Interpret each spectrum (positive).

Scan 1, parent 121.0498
121.0509	999	C5H5N4+ precursor
107.0724	43
106.0643	43
103.0530	26
95.0424	14
94.0393	316	C4H4N3+ (loss of HCN)
83.0634	14
80.0491	15
77.0385	16
67.0288	109	C3H3N2+ (loss of C2H2N2)
52.0171	22
50.0147	12
Annotation: [M+H]+ of C5H4N4; best candidate, uncertain: Purine, c1ncc2nc[nH]c2n1. A better scan would help confirm this. (p = 0.52). Elutes at 26.2 min.
Possible structures for C5H4N4 [M+H]+ (probability): 0.52 Purine, c1ncc2nc[nH]c2n1; 0.10 2,4,7,8-tetrazabicyclo[4.2.1]nona-1(8),2,4,6(9)-tetraene, C1=NC=Nc2cc1[nH]n2; 0.03 2-(1H-azirin-2-yl)-1,3,5-triazine, C1=C(c2ncncn2)N1; 0.35 not listed

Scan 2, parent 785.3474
785.3557	999	C36H58NaO17+ precursor
751.6247	31
749.5693	37
742.0739	17
703.3990	19
700.4883	32
659.5068	19
632.2664	36
609.2475	43
583.3860	44	C32H55O9+
468.9948	50
417.2222	21
376.0075	13
375.2166	40	C22H31O5+
373.1843	74
362.9270	13
353.1928	32	C17H30NaO6+
339.9754	25
329.0143	34	C12H9O11+
311.9296	16
279.1456	17
242.9237	20	CNaO13+
241.1421	16
226.9498	20
133.0852	59	C6H13O3+
107.0515	13
87.0446	27	C4H7O2+
71.0486	92	C4H7O+
Annotation: Ion formula probably C36H58NaO17+. A better scan would help confirm this. (p = 0.67). Elutes at 26.5 min.
Possible structures for C36H58O17 [M+Na]+ (probability): 0.17 CC(C)C(=O)OCC1(OC2OC(CO)C(OC(=O)C(C)C)C(OC(=O)C(C)C)C2OC(=O)C(C)C)OC(CO)C(OC(=O)C(C)C)C1OC(=O)C(C)C; 0.07 CCCC(=O)OCC1(OC2OC(CO)C(OC(=O)CCC)C(OC(=O)CCC)C2OC(=O)CCC)OC(CO)C(OC(=O)CCC)C1OC(=O)CCC; 0.76 not listed

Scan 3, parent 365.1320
365.1372	999	C20H22NaO5+ precursor
325.2068	50
324.3284	76
297.1674	47
248.1712	48
243.1004	101	C15H15O3+
240.2684	22
239.1216	31
239.0269	25
203.0514	24
185.1133	57
183.0782	128	C11H12NaO+
179.1421	32	C12H19O+
158.9664	75
155.0857	519	C12H11+
149.0947	37
144.1031	31
141.0860	41
127.0173	51
125.0941	62	C6H14NaO+
124.0486	20
100.1128	49
87.0564	141
82.0750	29
80.9475	47
71.0839	57
60.0808	70
58.0644	33
Annotation: Ion formula probably C20H22NaO5+. A better scan would help confirm this. (p = 0.70). Elutes at 26.5 min.

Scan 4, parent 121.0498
121.0507	999	C5H5N4+ precursor
109.0869	20
107.0738	17
95.0456	18
94.0398	501	C4H4N3+ (loss of HCN)
92.0537	27
81.0675	36
67.0285	157	C3H3N2+ (loss of C2H2N2)
65.0385	31
55.0542	17
Annotation: [M+H]+ of C5H4N4; best candidate, uncertain: Purine, c1ncc2nc[nH]c2n1. (p = 0.67). Elutes at 26.5 min.
Possible structures for C5H4N4 [M+H]+ (probability): 0.67 Purine, c1ncc2nc[nH]c2n1; 0.03 2,4,7,8-tetrazabicyclo[4.2.1]nona-1(8),2,4,6(9)-tetraene, C1=NC=Nc2cc1[nH]n2; 0.30 not listed

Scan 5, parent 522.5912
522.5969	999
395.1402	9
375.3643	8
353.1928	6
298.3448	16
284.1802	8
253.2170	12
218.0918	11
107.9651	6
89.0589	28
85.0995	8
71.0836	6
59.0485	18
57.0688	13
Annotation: Ion formula probably C36H76N+. Elutes at 26.6 min.

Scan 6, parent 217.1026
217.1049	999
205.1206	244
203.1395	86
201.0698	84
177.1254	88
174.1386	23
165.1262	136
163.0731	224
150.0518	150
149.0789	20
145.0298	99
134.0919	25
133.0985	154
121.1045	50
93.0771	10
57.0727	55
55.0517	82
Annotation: Neutral losses: 3 H2O to 163.0731, C6H10O5 to 55.0517. Formula: undetermined. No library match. Elutes at 27.0 min.

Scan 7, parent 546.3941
529.3723	73	C29H53O8+ (loss of NH3)
403.2345	135	C20H35O8+
359.2070	49	C18H31O7+
293.2379	55
292.2337	88
291.2291	317
248.2080	62
247.2073	166
221.1390	75
211.1345	64
210.1220	122
209.1168	99	C12H17O3+
193.1223	116	C12H17O2+
177.1125	272
166.0964	94
165.0910	255	C10H13O2+
163.1122	65	C11H15O+
147.0802	85	C10H11O+
133.0858	959
131.0697	101	C6H11O3+
121.0642	173	C8H9O+
90.0645	47
89.0595	999
87.0438	194	C4H7O2+
85.1022	99
71.0848	261	C5H11+
70.0643	50
57.0691	82	C4H9+
Annotation: Tentatively CCCCCCCCCc1ccc(OCCOCCOCCOCCOCCOCCOCCO)cc1 or a related isomer (C29H52O8, [M+NH4]+). (p = 0.52). Elutes at 27.0 min.
Possible structures for C29H52O8 [M+NH4]+ (probability): 0.22 CCCCCCCCCc1ccc(OCCOCCOCCOCCOCCOCCOCCO)cc1; 0.18 CCCCCCC(C)(C)c1ccc(OCCOCCOCCOCCOCCOCCOCCO)cc1; 0.60 not listed

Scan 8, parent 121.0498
121.0509	999	C5H5N4+ precursor
105.0456	10
95.0425	17
94.0400	325	C4H4N3+ (loss of HCN)
82.0094	16
68.0331	22
67.0289	90	C3H3N2+ (loss of C2H2N2)
52.0178	15	C3H2N+ (loss of C2H3N3)
Annotation: Likely Purine, c1ncc2nc[nH]c2n1 (C5H4N4, [M+H]+). (p = 0.85). Elutes at 27.1 min.
Possible structures for C5H4N4 [M+H]+ (probability): 0.85 Purine, c1ncc2nc[nH]c2n1; 0.15 not listed

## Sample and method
Organism: Streptomyces sp.
Study design: An endophytic Streptomyces strain from Citrus was cultured in two media and analysed by LC-MS for molecular networking. Culture broth (Meio) and mycelium (Micelio) extracts, some with XAD resin, were compared.
Medium: GYM
Strain: CBMAI 2043
Material: culture broth
Study: Endophytic Streptomyces sp. CBMAI 2043
